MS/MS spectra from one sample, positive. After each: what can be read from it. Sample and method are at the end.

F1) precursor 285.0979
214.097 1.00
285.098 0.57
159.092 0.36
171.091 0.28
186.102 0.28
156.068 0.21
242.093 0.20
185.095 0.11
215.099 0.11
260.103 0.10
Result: Assigned ions: 242.093 C13H12N3O2+, 214.097 C12H12N3O+, 186.102 C11H12N3+, 171.091 C11H11N2+, 159.092 C10H11N2+. Ion formula probably C14H13N4O3+. (p = 0.69). It comes off at 2.5 min.

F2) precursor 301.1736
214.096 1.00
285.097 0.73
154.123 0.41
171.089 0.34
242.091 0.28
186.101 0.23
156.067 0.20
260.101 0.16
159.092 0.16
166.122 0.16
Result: No annotation. It comes off at 2.6 min.

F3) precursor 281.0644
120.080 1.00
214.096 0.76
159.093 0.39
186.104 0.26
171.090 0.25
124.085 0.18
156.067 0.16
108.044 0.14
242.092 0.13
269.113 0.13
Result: The ion is C12H10N4NaO3+. Another ion of the same compound would help confirm this. Some main peaks are unassigned, so the spectrum may be mixed. It comes off at 2.6 min.

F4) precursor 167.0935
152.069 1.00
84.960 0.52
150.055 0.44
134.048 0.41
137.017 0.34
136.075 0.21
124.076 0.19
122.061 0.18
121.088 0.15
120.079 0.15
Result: Precursor loses CH2O2 to 121.088. Fragments with one fitting formula: 124.076 C7H10NO+. It comes off at 2.6 min.

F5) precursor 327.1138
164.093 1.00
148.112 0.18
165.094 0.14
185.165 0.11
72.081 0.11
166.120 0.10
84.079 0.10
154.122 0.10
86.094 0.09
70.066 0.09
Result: Fragments with one fitting formula: 148.112 C10H14N+, 70.066 C4H8N+. It comes off at 2.7 min.

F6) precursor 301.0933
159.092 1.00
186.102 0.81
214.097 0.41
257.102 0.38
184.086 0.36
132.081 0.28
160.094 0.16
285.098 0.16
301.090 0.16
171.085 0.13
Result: Peaks explained: 257.102 C13H13N4O2+, 214.097 C12H12N3O+, 186.102 C11H12N3+, 184.086 C11H10N3+, 159.092 C10H11N2+, 132.081 C9H10N+. [M+H]+ of C14H12N4O4; best candidate, uncertain: 2-(7,8-dimethyl-2,4-dioxobenzo[g]pteridin-10-yl)acetic acid, Cc1cc2nc3c(=O)[nH]c(=O)nc-3n(CC(=O)O)c2cc1C. (p = 0.61). It comes off at 2.7 min.
Structure candidates for C14H12N4O4 [M+H]+, most likely first: 2-(7,8-dimethyl-2,4-dioxobenzo[g]pteridin-10-yl)acetic acid, Cc1cc2nc3c(=O)[nH]c(=O)nc-3n(CC(=O)O)c2cc1C: 0.61; other: 0.39

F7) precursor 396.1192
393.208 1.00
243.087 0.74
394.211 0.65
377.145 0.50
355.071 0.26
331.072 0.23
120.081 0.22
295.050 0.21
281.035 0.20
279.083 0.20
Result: Fragments with one fitting formula: 120.081 C8H10N+. It comes off at 2.8 min.

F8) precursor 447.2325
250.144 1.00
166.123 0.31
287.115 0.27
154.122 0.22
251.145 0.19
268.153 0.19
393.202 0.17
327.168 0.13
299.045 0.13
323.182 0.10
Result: Fragments with one fitting formula: 166.123 C10H16NO+. It comes off at 2.9 min.

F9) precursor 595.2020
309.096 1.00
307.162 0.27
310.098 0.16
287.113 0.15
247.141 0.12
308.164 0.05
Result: Ion formula probably C28H28N8NaO6+. (p = 0.55). It comes off at 3.0 min.

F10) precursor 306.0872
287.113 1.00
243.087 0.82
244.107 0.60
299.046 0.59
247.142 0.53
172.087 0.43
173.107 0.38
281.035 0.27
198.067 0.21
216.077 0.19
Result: No annotation. It comes off at 3.0 min.

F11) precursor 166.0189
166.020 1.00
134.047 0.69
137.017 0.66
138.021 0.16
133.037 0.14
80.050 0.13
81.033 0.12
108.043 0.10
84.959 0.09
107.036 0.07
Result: Unknown. It comes off at 3.1 min.

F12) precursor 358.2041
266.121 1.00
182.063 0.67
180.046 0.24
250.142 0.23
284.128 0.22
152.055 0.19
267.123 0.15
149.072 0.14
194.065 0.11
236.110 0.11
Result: Unassigned. It comes off at 3.2 min.

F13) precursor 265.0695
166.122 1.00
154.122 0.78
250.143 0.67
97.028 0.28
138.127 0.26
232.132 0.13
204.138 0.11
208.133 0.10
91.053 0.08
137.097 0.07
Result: The ion is C12H10N4NaO2+. Another ion of the same compound would help confirm this. Some main peaks are unassigned, so the spectrum may be mixed. It comes off at 3.5 min.

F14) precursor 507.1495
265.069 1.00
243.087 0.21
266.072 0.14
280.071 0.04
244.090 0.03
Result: Ion formula probably C24H20N8NaO4+. (p = 0.79). It comes off at 3.5 min.

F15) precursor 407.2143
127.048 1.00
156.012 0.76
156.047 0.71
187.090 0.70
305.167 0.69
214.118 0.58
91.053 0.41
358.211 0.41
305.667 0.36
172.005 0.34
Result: Unknown. It comes off at 3.6 min.

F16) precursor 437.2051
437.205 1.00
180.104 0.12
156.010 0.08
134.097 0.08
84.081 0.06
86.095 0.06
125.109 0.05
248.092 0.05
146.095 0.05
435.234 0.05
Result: Likely formula C23H30N2O5 ([M+Na]+, ion C23H30N2NaO5+). Another ion of the same compound would help confirm this. (p = 0.93). It comes off at 3.6 min.

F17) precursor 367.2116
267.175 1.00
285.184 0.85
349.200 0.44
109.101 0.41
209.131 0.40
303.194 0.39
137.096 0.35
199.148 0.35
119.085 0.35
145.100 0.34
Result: Main product ions: 349.200 C20H29O5+, 285.184 C19H25O2+, 109.101 C8H13+. Likely formula C20H30O6 ([M+H]+, ion C20H31O6+). (p = 0.93). It comes off at 3.7 min.

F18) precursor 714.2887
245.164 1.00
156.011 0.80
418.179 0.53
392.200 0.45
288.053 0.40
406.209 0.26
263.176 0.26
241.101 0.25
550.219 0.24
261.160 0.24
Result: No annotation. It comes off at 3.9 min.

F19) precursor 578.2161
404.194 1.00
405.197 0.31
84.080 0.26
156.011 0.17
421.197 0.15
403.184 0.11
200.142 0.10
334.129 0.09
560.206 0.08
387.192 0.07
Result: Candidate ion formulas, none certain: C27H36N3O9S+ (score 0.09, explains 97%). Fragments with one fitting formula: 84.080 C5H10N+. It comes off at 4.0 min.

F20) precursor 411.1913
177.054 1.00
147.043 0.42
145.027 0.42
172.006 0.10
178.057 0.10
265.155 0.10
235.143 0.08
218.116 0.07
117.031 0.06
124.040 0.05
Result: Peaks explained: 177.054 C10H9O3+, 147.043 C9H7O2+. Likely COc1cc(C=CC(=O)NCCCCNC(=O)C=Cc2ccc(O)cc2)ccc1O (C23H26N2O5, [M+H]+). Class: Cinnamic acids and derivatives. (p = 0.70). It comes off at 4.0 min.
Structure candidates for C23H26N2O5 [M+H]+, most likely first: COc1cc(C=CC(=O)NCCCCNC(=O)C=Cc2ccc(O)cc2)ccc1O: 0.70; Coumaroyl feruloylputrescine, COc1cc(C=CC(=O)N(CCCCN)C(=O)C=Cc2ccc(O)cc2)ccc1O: 0.04; other: 0.26

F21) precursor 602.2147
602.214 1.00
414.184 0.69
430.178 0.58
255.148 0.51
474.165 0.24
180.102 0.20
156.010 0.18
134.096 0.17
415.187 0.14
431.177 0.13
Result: Fragments with one fitting formula: 134.096 C9H12N+. It comes off at 4.3 min.

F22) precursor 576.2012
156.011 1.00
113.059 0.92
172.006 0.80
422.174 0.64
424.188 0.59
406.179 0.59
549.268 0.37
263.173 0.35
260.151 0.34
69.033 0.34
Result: Unassigned. It comes off at 4.4 min.

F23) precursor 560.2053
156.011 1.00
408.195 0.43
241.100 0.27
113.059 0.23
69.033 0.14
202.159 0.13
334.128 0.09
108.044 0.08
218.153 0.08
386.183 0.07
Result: Candidate ion formulas, none certain: C27H34N3O8S+ (score 0.09, explains 97%). Fragments with one fitting formula: 69.033 C4H5O+. It comes off at 4.5 min.

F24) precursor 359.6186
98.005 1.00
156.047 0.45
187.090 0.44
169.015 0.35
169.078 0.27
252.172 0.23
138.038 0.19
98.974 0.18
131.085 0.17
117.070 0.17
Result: Fragments with one fitting formula: 131.085 C10H11+, 117.070 C9H9+. It comes off at 4.6 min.

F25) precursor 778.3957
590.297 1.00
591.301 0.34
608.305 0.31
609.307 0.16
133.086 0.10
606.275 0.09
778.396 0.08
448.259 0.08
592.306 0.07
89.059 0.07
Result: Fragments with one fitting formula: 133.086 C6H13O3+, 89.059 C4H9O2+. It comes off at 4.9 min.

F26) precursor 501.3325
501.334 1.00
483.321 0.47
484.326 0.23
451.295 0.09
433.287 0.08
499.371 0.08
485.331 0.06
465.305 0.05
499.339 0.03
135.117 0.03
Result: Precursor loses H2O to 483.321. Fragments with one fitting formula: 135.117 C10H15+. It comes off at 6.2 min.

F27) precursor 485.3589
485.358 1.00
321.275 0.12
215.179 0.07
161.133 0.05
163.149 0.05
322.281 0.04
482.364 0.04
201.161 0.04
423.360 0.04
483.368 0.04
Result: Fragments with one fitting formula: 161.133 C12H17+. It comes off at 7.2 min.

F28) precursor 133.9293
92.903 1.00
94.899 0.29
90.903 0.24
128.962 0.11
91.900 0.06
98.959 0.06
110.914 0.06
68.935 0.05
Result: Reads as inorganic or metal-containing ion. (p = 0.80). It comes off at 12.2 min.

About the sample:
Source: Homo sapiens
Instrument: maXis
Preparation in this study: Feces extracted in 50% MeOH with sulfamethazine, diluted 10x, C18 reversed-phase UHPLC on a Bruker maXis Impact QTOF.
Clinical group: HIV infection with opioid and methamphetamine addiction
Method: C18 RP-UHPLC, Bruker maXis Impact
Extract: 50% methanol
Material: feces
Treatment: no buffer
Dataset: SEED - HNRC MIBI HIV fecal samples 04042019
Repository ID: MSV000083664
